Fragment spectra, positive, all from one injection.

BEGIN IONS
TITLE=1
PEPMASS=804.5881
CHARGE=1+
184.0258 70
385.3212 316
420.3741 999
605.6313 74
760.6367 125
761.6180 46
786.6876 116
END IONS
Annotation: The ion is C47H83NO7P+. A better scan would help confirm this. Confidence 0.98. Retention time: 60.4 min.

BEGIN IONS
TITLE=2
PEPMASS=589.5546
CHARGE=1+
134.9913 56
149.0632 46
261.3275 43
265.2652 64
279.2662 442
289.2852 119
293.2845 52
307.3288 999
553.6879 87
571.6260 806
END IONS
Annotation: The ion is C39H73O3+. A better scan would help confirm this. Retention time: 60.4 min.

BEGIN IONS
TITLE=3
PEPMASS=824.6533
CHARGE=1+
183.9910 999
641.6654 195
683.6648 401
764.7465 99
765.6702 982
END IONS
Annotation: Tentative composition C48H91NO7P+. A better scan would help confirm this. Retention time: 60.6 min.

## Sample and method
Sample origin: Homo sapiens
Instrument: LTQ Orbitrap Velos
Run details: treatment: MERS-CoV expressing RFP infection; time: 12 hours; method: lipidomics, positive mode; material: Calu-3 2B4 cells
Title: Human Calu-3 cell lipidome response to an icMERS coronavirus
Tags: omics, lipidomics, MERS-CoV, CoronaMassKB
